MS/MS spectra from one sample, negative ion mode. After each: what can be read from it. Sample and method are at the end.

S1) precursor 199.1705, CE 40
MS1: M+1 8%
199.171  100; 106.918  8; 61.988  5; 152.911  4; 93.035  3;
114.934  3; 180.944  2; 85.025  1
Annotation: Tentative composition C12H23O2-. RT = 19.8 min

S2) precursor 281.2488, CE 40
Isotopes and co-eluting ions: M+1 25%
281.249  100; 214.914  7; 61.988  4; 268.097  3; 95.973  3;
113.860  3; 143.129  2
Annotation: Tentative composition C18H33O2-. RT = 19.8 min

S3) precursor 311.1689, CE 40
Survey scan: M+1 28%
311.169  100 precursor; 183.012  42 C8H7O3S-; 184.020  5 C8H8O3S-•; 252.748  4; 65.064  3;
99.010  3 C4H3O3-
Annotation: Ion C17H27O3S-, likely [M-H]- of C17H28O3S; structure open. Estimated probability 0.70. RT = 19.8 min.
Possible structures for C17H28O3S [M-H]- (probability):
  4-undecylbenzenesulfonic acid, CCCCCCCCCCCc1ccc(S(=O)(=O)O)cc1 0.28
  4-undecan-3-ylbenzenesulfonic acid, CCCCCCCCC(CC)c1ccc(S(=O)(=O)O)cc1 0.10
  C11-LAS, CCCCCCC(CCCC)c1ccc(S(=O)(=O)O)cc1 0.08
  4-undecan-2-ylbenzenesulfonic acid, CCCCCCCCCC(C)c1ccc(S(=O)(=O)O)cc1 0.04
  something else 0.50

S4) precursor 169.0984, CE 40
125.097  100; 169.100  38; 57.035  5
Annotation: Ion formula C8H13N2O2-; adduct and structure open. The spectrum may be mixed. RT = 19.8 min

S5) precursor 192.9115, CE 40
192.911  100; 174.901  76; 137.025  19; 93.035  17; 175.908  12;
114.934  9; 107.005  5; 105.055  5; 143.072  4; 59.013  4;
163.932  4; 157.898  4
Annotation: Likely inorganic or metal-containing ion. Estimated probability 0.80. RT = 19.7 min

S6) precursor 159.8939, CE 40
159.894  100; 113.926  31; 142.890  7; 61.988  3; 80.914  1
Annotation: Likely inorganic or metal-containing ion. Estimated probability 0.80. RT = 19.7 min

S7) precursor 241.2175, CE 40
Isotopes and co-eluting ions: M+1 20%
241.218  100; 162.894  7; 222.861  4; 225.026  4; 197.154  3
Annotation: Tentative composition C15H29O2-. RT = 19.7 min

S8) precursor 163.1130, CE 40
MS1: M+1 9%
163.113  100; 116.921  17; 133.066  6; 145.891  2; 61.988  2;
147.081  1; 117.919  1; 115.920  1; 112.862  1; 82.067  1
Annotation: Ion formula C11H15O-; adduct and structure open. RT = 19.7 min

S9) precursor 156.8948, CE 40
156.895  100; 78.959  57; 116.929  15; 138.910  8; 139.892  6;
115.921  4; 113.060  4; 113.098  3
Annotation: Likely inorganic or metal-containing ion. Estimated probability 0.80. The spectrum may be mixed. RT = 19.8 min

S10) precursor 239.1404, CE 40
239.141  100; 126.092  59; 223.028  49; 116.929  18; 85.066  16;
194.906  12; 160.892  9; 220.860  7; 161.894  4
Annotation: Tentative composition C12H19N2O3-. The spectrum may be mixed. RT = 19.7 min

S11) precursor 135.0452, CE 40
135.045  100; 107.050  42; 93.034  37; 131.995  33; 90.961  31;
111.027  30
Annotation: Tentatively Phenylacetic acid, O=C(O)Cc1ccccc1 or a related isomer (C8H8O2, [M-H]-). The spectrum may be mixed. RT = 19.8 min

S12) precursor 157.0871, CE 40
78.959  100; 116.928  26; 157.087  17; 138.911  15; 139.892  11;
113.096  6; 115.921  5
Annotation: Ion C8H13O3-, likely [M-H]- of C8H14O3; structure open. The spectrum may be mixed. RT = 19.7 min

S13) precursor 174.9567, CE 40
156.946  100 CH3O5P2- loss of H2O; 78.959  48 O3P- loss of CH5O3P; 174.957  22 precursor
Annotation: [M-H]- of CH6O6P2; best candidate, uncertain: Medronic acid, O=P(O)(O)CP(=O)(O)O. Likely class: Organic phosphonic acids and derivatives. Estimated probability 0.57. RT = 19.8 min.
Possible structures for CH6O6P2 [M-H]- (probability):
  Medronic acid, O=P(O)(O)CP(=O)(O)O 0.57
  [hydroxy(hydroxymethyl)phosphoryl]phosphonic acid, O=P(O)(O)P(=O)(O)CO 0.04
  something else 0.39

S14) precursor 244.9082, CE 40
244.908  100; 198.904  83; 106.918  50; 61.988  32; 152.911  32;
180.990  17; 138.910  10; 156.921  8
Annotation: Likely inorganic or metal-containing ion. Estimated probability 0.80. The spectrum may be mixed. RT = 19.8 min

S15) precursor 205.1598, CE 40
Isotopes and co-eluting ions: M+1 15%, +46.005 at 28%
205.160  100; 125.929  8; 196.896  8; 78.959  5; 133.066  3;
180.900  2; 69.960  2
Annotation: Tentative composition C14H21O-. This spectrum alone may not be enough to confirm it. RT = 19.7 min

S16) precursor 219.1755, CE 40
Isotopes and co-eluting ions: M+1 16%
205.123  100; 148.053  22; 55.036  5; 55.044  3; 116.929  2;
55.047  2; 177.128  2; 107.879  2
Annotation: Tentative composition C15H23O-. Some main peaks are unassigned, so the spectrum may be mixed. RT = 19.8 min

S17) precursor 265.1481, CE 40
96.960  100 HO4S-; 265.147  91 precursor; 178.052  9; 179.054  7; 99.026  5;
104.989  5; 70.010  4
Annotation: Ion C12H25O4S-, likely [M-H]- of C12H26O4S; structure open. Likely class: Organic sulfuric acids and derivatives. Estimated probability 0.89. RT = 19.7 min.
Possible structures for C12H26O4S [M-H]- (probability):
  Dodecyl sulfate, CCCCCCCCCCCCOS(=O)(=O)O 0.30
  something else 0.70

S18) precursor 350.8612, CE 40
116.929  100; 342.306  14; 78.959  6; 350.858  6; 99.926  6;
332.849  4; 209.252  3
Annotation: Likely inorganic or metal-containing ion. Estimated probability 0.80. The spectrum may be mixed. RT = 19.7 min

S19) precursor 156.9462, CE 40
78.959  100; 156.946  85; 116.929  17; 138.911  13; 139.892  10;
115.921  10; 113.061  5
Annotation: Likely inorganic or metal-containing ion. Estimated probability 0.80. The spectrum may be mixed. RT = 19.7 min

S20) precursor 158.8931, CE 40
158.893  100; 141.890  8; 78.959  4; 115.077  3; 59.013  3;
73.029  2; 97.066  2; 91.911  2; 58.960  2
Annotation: Likely inorganic or metal-containing ion. A better scan would help confirm this. Estimated probability 0.78. RT = 19.8 min

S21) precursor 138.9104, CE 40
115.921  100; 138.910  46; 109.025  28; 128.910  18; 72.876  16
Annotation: Likely inorganic or metal-containing ion. Estimated probability 0.65. The spectrum may be mixed. RT = 19.8 min

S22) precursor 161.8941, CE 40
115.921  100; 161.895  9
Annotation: Likely inorganic or metal-containing ion. Estimated probability 0.80. The spectrum may be mixed. RT = 19.8 min

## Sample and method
MS platform: Thermo Q Exactive HF-X Orbitrap
Method: negative ion data-dependent MS/MS
Run type: pooled QC
This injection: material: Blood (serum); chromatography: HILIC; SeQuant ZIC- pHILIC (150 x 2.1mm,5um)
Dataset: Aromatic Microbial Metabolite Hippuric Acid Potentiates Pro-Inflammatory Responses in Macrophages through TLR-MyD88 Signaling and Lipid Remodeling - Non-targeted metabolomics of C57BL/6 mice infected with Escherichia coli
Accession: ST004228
